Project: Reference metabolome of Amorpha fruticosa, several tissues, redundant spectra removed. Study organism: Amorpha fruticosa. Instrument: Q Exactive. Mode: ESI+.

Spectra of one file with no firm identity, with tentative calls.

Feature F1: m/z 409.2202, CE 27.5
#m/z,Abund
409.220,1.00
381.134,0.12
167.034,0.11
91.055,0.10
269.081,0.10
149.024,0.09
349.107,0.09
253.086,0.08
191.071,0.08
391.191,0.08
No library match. Formula: undetermined.

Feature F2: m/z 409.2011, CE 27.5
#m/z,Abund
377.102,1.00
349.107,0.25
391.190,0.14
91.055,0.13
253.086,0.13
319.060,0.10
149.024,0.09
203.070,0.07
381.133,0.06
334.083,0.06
Ion formula probably C25H29O5+. Some main peaks are unassigned, so the spectrum may be mixed.

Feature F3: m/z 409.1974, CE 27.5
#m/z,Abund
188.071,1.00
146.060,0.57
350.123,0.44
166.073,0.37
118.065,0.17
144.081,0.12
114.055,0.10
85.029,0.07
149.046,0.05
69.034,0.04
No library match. Ranked ion formulas (unconfirmed): C20H29N2O7+, score 0.44. Precursor loses C3H9N to 350.123. By mass alone: 166.073 C6H8N5O+, 144.081 C10H10N+, 118.065 C8H8N+, 114.055 C5H8NO2+, 85.029 C4H5O2+.

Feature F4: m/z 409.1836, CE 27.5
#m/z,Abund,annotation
409.184,1.00,C19H30NaO8+ precursor
203.053,0.28,C6H12NaO6+
325.071,0.03,
229.120,0.02,C13H18NaO2+ loss of C6H12O6
391.083,0.01,
121.029,0.01,
125.096,0.01,
307.059,0.01,
201.038,0.01,
140.986,0.01,
Likely formula C19H30O8 ([M+Na]+, ion C19H30NaO8+). Estimated probability 0.73.
Structure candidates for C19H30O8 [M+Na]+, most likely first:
- CC(=O)C=CC12OC1(C)CC(OC1OC(CO)C(O)C(O)C1O)CC2(C)C (0.09)
- Macarangioside D, CC(C=CC1C(CO)=CC(=O)CC1(C)C)OC1OC(CO)C(O)C(O)C1O (0.03)
- CC1=C(C=CC(C)OC2OC(CO)C(O)C(O)C2O)C(C)(C)C(O)C(=O)C1 (0.03)
- none of these (0.85)

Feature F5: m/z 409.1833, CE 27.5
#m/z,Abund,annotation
409.184,1.00,C19H30NaO8+ precursor
203.053,0.27,C6H12NaO6+
325.071,0.16,
391.082,0.07,
307.060,0.05,
121.029,0.04,C7H5O2+
363.088,0.02,
189.018,0.02,
321.077,0.02,
294.053,0.02,
Ion formula probably C19H30NaO8+. Estimated probability 0.59.

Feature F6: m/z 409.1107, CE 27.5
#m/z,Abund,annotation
409.111,1.00,C17H22NaO10+ precursor
365.121,0.35,C16H22NaO8+ loss of CO2
323.110,0.09,C14H20NaO7+ loss of C3H2O3
271.042,0.06,C9H12NaO8+ loss of C8H10O2
325.070,0.04,
109.029,0.03,C6H5O2+
85.029,0.03,C4H5O2+
127.039,0.02,C6H7O3+
98.976,0.02,
53.039,0.02,C4H5+
Likely formula C17H22O10 ([M+Na]+, ion C17H22NaO10+). Estimated probability 0.83.

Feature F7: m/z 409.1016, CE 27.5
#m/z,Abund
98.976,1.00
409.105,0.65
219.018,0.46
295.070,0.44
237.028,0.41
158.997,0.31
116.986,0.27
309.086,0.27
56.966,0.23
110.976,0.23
Likely calcium adduct ion: CaC14H25O11+. Estimated probability 0.58.

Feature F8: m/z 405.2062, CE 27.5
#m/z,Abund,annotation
267.102,1.00,C17H15O3+ loss of C9H14O
91.055,0.96,C7H7+
405.206,0.51,C26H29O4+ precursor
189.055,0.11,C11H9O3+
237.091,0.07,C16H13O2+ loss of C10H16O2
209.096,0.06,C15H13O+ loss of C11H16O3
166.078,0.05,
239.107,0.05,C16H15O2+ loss of C10H14O2
179.086,0.05,C14H11+
191.086,0.05,C15H11+
Likely formula C26H28O4 ([M+H]+, ion C26H29O4+). Estimated probability 0.80.

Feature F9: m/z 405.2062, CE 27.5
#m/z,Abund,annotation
119.086,1.00,C9H11+
145.101,0.17,C11H13+
91.055,0.15,C7H7+
287.128,0.15,C17H19O4+ loss of C9H10
205.050,0.11,C11H9O4+
405.207,0.09,C26H29O4+ precursor
177.055,0.08,C10H9O3+
117.070,0.08,C9H9+
151.039,0.08,C8H7O3+
105.070,0.04,
Ion formula probably C26H29O4+. Estimated probability 0.59.

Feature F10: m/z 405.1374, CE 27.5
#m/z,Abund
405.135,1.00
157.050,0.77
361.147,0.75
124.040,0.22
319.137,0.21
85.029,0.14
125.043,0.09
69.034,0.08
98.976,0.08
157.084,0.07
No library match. Formula: undetermined. Precursor loses CO2 to 361.147, C3H2O3 to 319.137. By mass alone: 157.050 C7H9O4+, 124.040 C6H6NO2+.

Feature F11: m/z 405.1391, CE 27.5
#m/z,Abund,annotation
169.050,1.00,C8H9O4+
85.029,0.61,C4H5O2+
141.055,0.47,C7H9O3+
157.050,0.42,C7H9O4+
405.135,0.34,
361.148,0.23,
97.029,0.20,C5H5O2+
127.039,0.20,C6H7O3+
109.029,0.19,C6H5O2+
145.050,0.19,C6H9O4+
Likely formula C17H24O11 ([M+H]+, ion C17H25O11+). Estimated probability 0.84.

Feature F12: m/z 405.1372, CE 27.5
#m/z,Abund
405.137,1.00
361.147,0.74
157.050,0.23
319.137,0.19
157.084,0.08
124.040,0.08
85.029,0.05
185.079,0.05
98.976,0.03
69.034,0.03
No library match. Ranked ion formulas (unconfirmed): C15H26NaO11+, score 0.47. Precursor loses CO2 to 361.147, C3H2O3 to 319.137. By mass alone: 157.050 C7H9O4+, 124.040 C6H6NO2+, 85.029 C4H5O2+.

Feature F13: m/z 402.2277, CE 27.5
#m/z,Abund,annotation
339.159,1.00,C21H23O4+ loss of C2H9NO
91.055,0.34,C7H7+
267.102,0.28,
105.070,0.26,C8H9+
321.148,0.24,C21H21O3+ loss of C2H11NO2
56.966,0.10,
279.102,0.09,
369.137,0.08,
201.054,0.07,C12H9O3+
121.065,0.05,C8H9O+
Likely formula C23H28O5 ([M+NH4]+, ion C23H32NO5+). Estimated probability 0.83.
Structure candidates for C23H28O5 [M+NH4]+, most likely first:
- CCOC(=O)c1c(CCc2ccccc2)cc(OC)c2c1OC(C(C)(C)O)C2 (in silico) (0.11)
- none of these (0.89)

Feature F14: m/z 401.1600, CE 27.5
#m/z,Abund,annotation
203.070,1.00,C12H11O3+ loss of C10H14O4
339.123,0.45,C20H19O5+ loss of C2H6O2
401.160,0.33,C22H25O7+ precursor
281.081,0.19,C17H13O4+ loss of C5H12O3
149.060,0.17,C9H9O2+
341.139,0.15,C20H21O5+ loss of C2H4O2
167.071,0.14,C9H11O3+
150.068,0.11,C9H10O2+•
91.055,0.10,C7H7+
161.024,0.09,C9H5O3+
Ion formula probably C22H25O7+. Estimated probability 0.77.

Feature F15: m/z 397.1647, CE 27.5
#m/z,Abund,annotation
347.092,1.00,
179.070,0.80,C10H11O3+
215.107,0.39,C14H15O2+ loss of C9H10O4
163.039,0.38,C9H7O3+
341.103,0.37,C19H17O6+ loss of C4H8
159.044,0.34,C10H7O2+
151.076,0.32,C9H11O2+
177.055,0.32,C10H9O3+
291.102,0.32,C19H15O3+ loss of C4H10O3
332.068,0.30,
The ion is C23H25O6+. Estimated probability 1.00.
